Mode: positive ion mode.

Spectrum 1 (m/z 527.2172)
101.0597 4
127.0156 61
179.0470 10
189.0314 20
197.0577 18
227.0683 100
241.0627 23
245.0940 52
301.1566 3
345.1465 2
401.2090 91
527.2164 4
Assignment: C22H41O10P2+; most likely C22H40O10P2 as [M+H]+. No structure assigned. RT = 4.5 min.
Candidates for C22H40O10P2 [M+H]+, with the chance of each: COP(=O)(OC)OCC(CO)(CO)COP(=O)(OC)Oc1ccc(C(C)(C)C)cc1C(C)(C)C (in silico) (0.14) | none of these (0.86)
Fragment ions: 127.0156 = C2H8O4P+ | 179.0470 = C6H12O4P+ | 189.0314 = C7H10O4P+ | 197.0577 = C6H14O5P+ | 227.0683 = C7H16O6P+ | 241.0627 = C11H14O4P+ | 245.0940 = C11H18O4P+ | 401.2090 = C20H34O6P+ | 527.2164 = C22H41O10P2+ precursor

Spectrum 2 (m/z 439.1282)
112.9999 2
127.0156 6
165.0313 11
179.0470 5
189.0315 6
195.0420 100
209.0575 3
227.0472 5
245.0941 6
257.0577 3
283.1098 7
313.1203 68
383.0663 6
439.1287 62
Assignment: Formula candidates: C17H29O9P2+ (score 0.38, explains 100%); C22H25NaO6P+ (score 0.12, explains 100%). RT = 4.5 min

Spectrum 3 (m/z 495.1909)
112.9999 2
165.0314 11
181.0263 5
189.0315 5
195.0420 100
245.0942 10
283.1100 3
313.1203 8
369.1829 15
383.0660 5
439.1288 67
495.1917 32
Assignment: Formula candidates: C21H37O9P2+ (score 0.85, explains 100%). The first would be C21H36O9P2 as [M+H]+. If C21H37O9P2+: peaks explained: 439.1288 C17H29O9P2+, 383.0660 C13H21O9P2+, 369.1829 C19H30O5P+, 313.1203 C15H22O5P+, 245.0942 C11H18O4P+, 195.0420 C6H12O5P+, 189.0315 C7H10O4P+, 181.0263 C5H10O5P+, 165.0314 C5H10O4P+. Neutral losses: C4H8 to 439.1288. RT = 4.7 min

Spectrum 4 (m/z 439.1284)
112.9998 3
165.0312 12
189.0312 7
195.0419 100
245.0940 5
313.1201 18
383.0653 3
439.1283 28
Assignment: Formula candidates: C17H29O9P2+ (score 0.56, explains 100%). The first would be C17H28O9P2 as [M+H]+. If C17H29O9P2+: fragments: 313.1201 C15H22O5P+, 245.0940 C11H18O4P+, 195.0419 C6H12O5P+, 189.0312 C7H10O4P+, 165.0312 C5H10O4P+. RT = 4.7 min

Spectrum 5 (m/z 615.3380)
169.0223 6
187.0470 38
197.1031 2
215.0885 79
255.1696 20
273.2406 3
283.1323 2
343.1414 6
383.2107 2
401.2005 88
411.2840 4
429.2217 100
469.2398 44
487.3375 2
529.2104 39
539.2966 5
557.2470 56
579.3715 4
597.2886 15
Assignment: The ion is C31H51O12+. This ion alone may not settle the call. Some main peaks are unassigned, so the spectrum may be mixed. RT = 4.8 min

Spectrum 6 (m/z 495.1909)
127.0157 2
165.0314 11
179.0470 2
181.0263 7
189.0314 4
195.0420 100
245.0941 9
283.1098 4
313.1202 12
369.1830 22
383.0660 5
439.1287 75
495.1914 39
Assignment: Formula candidates: C21H37O9P2+ (score 0.85, explains 100%). The first would be C21H36O9P2 as [M+H]+. If C21H37O9P2+: assigned ions: 439.1287 C17H29O9P2+, 383.0660 C13H21O9P2+, 369.1830 C19H30O5P+, 313.1202 C15H22O5P+, 245.0941 C11H18O4P+, 195.0420 C6H12O5P+, 189.0314 C7H10O4P+, 181.0263 C5H10O5P+, 165.0314 C5H10O4P+. Neutral losses: C4H8 to 439.1287. RT = 4.8 min

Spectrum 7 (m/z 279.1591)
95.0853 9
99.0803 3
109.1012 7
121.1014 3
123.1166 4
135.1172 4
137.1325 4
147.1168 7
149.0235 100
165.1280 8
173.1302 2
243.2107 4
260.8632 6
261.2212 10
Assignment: C16H23O4+; most likely C16H22O4 as [M+H]+. No structure assigned. Likely class: Benzene and substituted derivatives. RT = 4.9 min.
Candidates for C16H22O4 [M+H]+, with the chance of each: Dibutyl phthalate, CCCCOC(=O)c1ccccc1C(=O)OCCCC (0.20) | Diisobutyl phthalate, CC(C)COC(=O)c1ccccc1C(=O)OCC(C)C (0.11) | MEHP, CCCCC(CC)COC(=O)c1ccccc1C(=O)O (0.06) | Di-tert-butyl phthalate, CC(C)(C)OC(=O)c1ccccc1C(=O)OC(C)(C)C (0.06) | di-sec-butyl phthalate, CCC(C)OC(=O)c1ccccc1C(=O)OC(C)CC (0.05) | none of these (0.52)
Fragment ions: 95.0853 = C7H11+ | 109.1012 = C8H13+ | 135.1172 = C10H15+ | 147.1168 = C11H15+ | 149.0235 = C8H5O3+ | 165.1280 = C11H17O+

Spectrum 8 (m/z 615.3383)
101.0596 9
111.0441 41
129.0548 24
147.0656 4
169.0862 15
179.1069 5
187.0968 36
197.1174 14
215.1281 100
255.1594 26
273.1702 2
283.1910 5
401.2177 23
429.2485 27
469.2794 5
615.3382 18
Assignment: Ion formula probably C31H51O12+. RT = 5.0 min.
Fragment ions: 101.0596 = C5H9O2+ | 111.0441 = C6H7O2+ | 129.0548 = C6H9O3+ | 169.0862 = C9H13O3+ | 179.1069 = C11H15O2+ | 187.0968 = C9H15O4+ | 197.1174 = C11H17O3+ | 215.1281 = C11H19O4+ | 255.1594 = C14H23O4+ | 283.1910 = C16H27O4+ | 401.2177 = C20H33O8+ | 429.2485 = C22H37O8+ | 469.2794 = C25H41O8+ | 615.3382 = C31H51O12+ precursor

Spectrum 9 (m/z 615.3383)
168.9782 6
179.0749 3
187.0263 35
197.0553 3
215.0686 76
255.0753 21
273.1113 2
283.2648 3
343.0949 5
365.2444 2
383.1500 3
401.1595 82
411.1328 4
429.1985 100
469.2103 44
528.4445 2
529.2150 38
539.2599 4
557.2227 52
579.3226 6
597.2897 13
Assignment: The ion is C31H51O12+. This ion alone may not settle the call. Some main peaks are unassigned, so the spectrum may be mixed. RT = 5.0 min

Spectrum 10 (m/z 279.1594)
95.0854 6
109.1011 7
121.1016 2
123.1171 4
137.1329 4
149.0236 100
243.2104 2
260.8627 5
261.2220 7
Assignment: [M+H]+ of C16H22O4; a weak lead is Dibutyl phthalate, CCCCOC(=O)c1ccccc1C(=O)OCCCC or something close to it. Likely class: Benzene and substituted derivatives. RT = 5.1 min.
Candidates for C16H22O4 [M+H]+, with the chance of each: Dibutyl phthalate, CCCCOC(=O)c1ccccc1C(=O)OCCCC (0.50) | Diisobutyl phthalate, CC(C)COC(=O)c1ccccc1C(=O)OCC(C)C (0.07) | MEHP, CCCCC(CC)COC(=O)c1ccccc1C(=O)O (0.05) | none of these (0.38)
Fragment ions: 95.0854 = C7H11+ | 109.1011 = C8H13+ | 123.1171 = C9H15+ | 149.0236 = C8H5O3+

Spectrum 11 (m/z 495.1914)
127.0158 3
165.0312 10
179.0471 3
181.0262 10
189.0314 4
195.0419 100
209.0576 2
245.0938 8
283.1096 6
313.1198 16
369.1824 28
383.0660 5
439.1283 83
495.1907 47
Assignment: Formula candidates: C21H37O9P2+ (score 0.64, explains 96%). The first would be C21H36O9P2 as [M+H]+. If C21H37O9P2+: fragments: 439.1283 C17H29O9P2+, 383.0660 C13H21O9P2+, 369.1824 C19H30O5P+, 313.1198 C15H22O5P+, 283.1096 C14H20O4P+, 245.0938 C11H18O4P+, 195.0419 C6H12O5P+, 181.0262 C5H10O5P+, 165.0312 C5H10O4P+. Neutral losses: C4H8 to 439.1283. RT = 5.3 min

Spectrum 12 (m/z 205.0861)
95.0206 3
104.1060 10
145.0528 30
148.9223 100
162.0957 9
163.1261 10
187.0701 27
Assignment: Ion formula probably C12H13O3+. This scan alone may not settle the call. Some main peaks are unassigned, so the spectrum may be mixed. RT = 5.3 min

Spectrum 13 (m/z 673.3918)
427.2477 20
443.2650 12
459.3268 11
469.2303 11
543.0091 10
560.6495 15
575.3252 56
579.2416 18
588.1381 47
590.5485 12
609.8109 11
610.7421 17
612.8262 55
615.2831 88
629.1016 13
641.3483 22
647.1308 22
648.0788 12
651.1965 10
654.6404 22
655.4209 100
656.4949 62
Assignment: Ion formula probably C36H58NaO10+. Some main peaks are unassigned, so the spectrum may be mixed. RT = 5.4 min

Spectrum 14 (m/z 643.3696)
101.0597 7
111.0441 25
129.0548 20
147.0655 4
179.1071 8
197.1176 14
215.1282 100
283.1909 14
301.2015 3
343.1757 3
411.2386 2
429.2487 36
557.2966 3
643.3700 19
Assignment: Ion formula probably C33H55O12+. RT = 5.6 min.
Fragment ions: 101.0597 = C5H9O2+ | 111.0441 = C6H7O2+ | 129.0548 = C6H9O3+ | 179.1071 = C11H15O2+ | 197.1176 = C11H17O3+ | 215.1282 = C11H19O4+ | 283.1909 = C16H27O4+ | 429.2487 = C22H37O8+ | 643.3700 = C33H55O12+ precursor

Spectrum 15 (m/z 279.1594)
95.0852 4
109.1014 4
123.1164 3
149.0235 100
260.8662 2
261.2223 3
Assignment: [M+H]+ of C16H22O4; a weak lead is Dibutyl phthalate, CCCCOC(=O)c1ccccc1C(=O)OCCCC or something close to it. Likely class: Benzene and substituted derivatives. RT = 5.6 min.
Candidates for C16H22O4 [M+H]+, with the chance of each: Dibutyl phthalate, CCCCOC(=O)c1ccccc1C(=O)OCCCC (0.51) | Diisobutyl phthalate, CC(C)COC(=O)c1ccccc1C(=O)OCC(C)C (0.07) | MEHP, CCCCC(CC)COC(=O)c1ccccc1C(=O)O (0.05) | none of these (0.37)
Fragment ions: 95.0852 = C7H11+ | 149.0235 = C8H5O3+

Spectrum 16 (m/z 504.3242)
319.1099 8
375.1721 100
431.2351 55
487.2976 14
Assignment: Ion formula probably C29H47NO4P+. RT = 5.7 min.
Candidates for C29H43O4P [M+NH4]+, with the chance of each: CC(C)(C)c1cc2c(c(C(C)(C)C)c1)OP(=O)(O)Oc1c(cc(C(C)(C)C)cc1C(C)(C)C)C2 (0.47) | none of these (0.53)
Fragment ions: 319.1099 = C17H20O4P+ | 375.1721 = C21H28O4P+ | 431.2351 = C25H36O4P+ (C4H11N lost) | 487.2976 = C29H44O4P+ (NH3 lost)

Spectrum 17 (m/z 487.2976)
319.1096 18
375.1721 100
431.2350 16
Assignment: Tentatively CC(C)(C)c1cc2c(c(C(C)(C)C)c1)OP(=O)(O)Oc1c(cc(C(C)(C)C)cc1C(C)(C)C)C2 (C29H43O4P, [M+H]+). Likely class: Organic phosphoric acids and derivatives. RT = 5.7 min.
Candidates for C29H43O4P [M+H]+, with the chance of each: CC(C)(C)c1cc2c(c(C(C)(C)C)c1)OP(=O)(O)Oc1c(cc(C(C)(C)C)cc1C(C)(C)C)C2 (0.54) | CC(C)(C)c1ccc2c(C(C)(C)C)c1Cc1c(C(C)(C)C)ccc(c1C(C)(C)C)OP(=O)(O)O2 (0.04) | COP1(=O)Oc2c(cc(C(C)(C)C)cc2C(C)(C)C)-c2cc(C(C)(C)C)cc(C(C)(C)C)c2O1 (0.04) | CC(C)(C)c1cc2c(c(C(C)(C)C)c1)Cc1c(cc(C(C)(C)C)cc1C(C)(C)C)OP(=O)(O)O2 (0.04) | none of these (0.34)
Fragment ions: 319.1096 = C17H20O4P+ | 375.1721 = C21H28O4P+ | 431.2350 = C25H36O4P+ (C4H8 lost)

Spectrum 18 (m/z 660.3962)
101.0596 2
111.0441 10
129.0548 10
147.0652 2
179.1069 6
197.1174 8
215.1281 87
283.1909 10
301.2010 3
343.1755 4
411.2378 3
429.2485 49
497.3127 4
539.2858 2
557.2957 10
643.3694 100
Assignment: C33H58NO12+; most likely C33H54O12 as [M+NH4]+. No structure assigned. RT = 5.8 min.
Candidates for C33H54O12 [M+NH4]+, with the chance of each: CC1(C)COC(=O)CCCCC(=O)OCC(C)(C)COC(=O)CCCCC(=O)OCC(C)(C)COC(=O)CCCCC(=O)OC1 (0.50) | O=C1CCCCC(=O)OCCCCCOC(=O)CCCCC(=O)OCCCCCOC(=O)CCCCC(=O)OCCCCCO1 (in silico) (0.04) | none of these (0.46)
Fragment ions: 111.0441 = C6H7O2+ | 129.0548 = C6H9O3+ | 179.1069 = C11H15O2+ | 197.1174 = C11H17O3+ | 215.1281 = C11H19O4+ | 283.1909 = C16H27O4+ | 429.2485 = C22H37O8+ | 557.2957 = C28H45O11+ | 643.3694 = C33H55O12+ (NH3 lost)

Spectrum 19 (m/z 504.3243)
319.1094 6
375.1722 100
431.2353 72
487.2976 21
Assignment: Ion formula probably C29H47NO4P+. RT = 5.8 min.
Candidates for C29H43O4P [M+NH4]+, with the chance of each: CC(C)(C)c1cc2c(c(C(C)(C)C)c1)OP(=O)(O)Oc1c(cc(C(C)(C)C)cc1C(C)(C)C)C2 (0.47) | none of these (0.53)
Fragment ions: 319.1094 = C17H20O4P+ | 375.1722 = C21H28O4P+ | 431.2353 = C25H36O4P+ (C4H11N lost) | 487.2976 = C29H44O4P+ (NH3 lost)

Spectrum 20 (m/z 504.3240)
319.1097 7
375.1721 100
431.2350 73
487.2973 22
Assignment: Ion formula probably C29H47NO4P+. RT = 6.0 min.
Candidates for C29H43O4P [M+NH4]+, with the chance of each: CC(C)(C)c1cc2c(c(C(C)(C)C)c1)OP(=O)(O)Oc1c(cc(C(C)(C)C)cc1C(C)(C)C)C2 (0.47) | none of these (0.53)
Fragment ions: 319.1097 = C17H20O4P+ | 375.1721 = C21H28O4P+ | 431.2350 = C25H36O4P+ (C4H11N lost) | 487.2973 = C29H44O4P+ (NH3 lost)

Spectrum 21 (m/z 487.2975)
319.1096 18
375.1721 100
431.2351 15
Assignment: Tentatively CC(C)(C)c1cc2c(c(C(C)(C)C)c1)OP(=O)(O)Oc1c(cc(C(C)(C)C)cc1C(C)(C)C)C2 (C29H43O4P, [M+H]+). Likely class: Organic phosphoric acids and derivatives. RT = 6.0 min.
Candidates for C29H43O4P [M+H]+, with the chance of each: CC(C)(C)c1cc2c(c(C(C)(C)C)c1)OP(=O)(O)Oc1c(cc(C(C)(C)C)cc1C(C)(C)C)C2 (0.53) | CC(C)(C)c1ccc2c(C(C)(C)C)c1Cc1c(C(C)(C)C)ccc(c1C(C)(C)C)OP(=O)(O)O2 (0.04) | COP1(=O)Oc2c(cc(C(C)(C)C)cc2C(C)(C)C)-c2cc(C(C)(C)C)cc(C(C)(C)C)c2O1 (0.04) | CC(C)(C)c1cc2c(c(C(C)(C)C)c1)Cc1c(cc(C(C)(C)C)cc1C(C)(C)C)OP(=O)(O)O2 (0.04) | none of these (0.35)
Fragment ions: 319.1096 = C17H20O4P+ | 375.1721 = C21H28O4P+ | 431.2351 = C25H36O4P+ (C4H8 lost)

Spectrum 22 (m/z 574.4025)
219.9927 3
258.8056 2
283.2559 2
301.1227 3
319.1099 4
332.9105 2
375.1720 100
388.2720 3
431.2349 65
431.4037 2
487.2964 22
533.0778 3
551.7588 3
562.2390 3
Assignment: Formula candidates: C34H57NO4P+ (score 0.27, explains 72%). RT = 6.1 min

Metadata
Organism or sample type: Homo sapiens
Acquired on: LTQ Velos ETD
Study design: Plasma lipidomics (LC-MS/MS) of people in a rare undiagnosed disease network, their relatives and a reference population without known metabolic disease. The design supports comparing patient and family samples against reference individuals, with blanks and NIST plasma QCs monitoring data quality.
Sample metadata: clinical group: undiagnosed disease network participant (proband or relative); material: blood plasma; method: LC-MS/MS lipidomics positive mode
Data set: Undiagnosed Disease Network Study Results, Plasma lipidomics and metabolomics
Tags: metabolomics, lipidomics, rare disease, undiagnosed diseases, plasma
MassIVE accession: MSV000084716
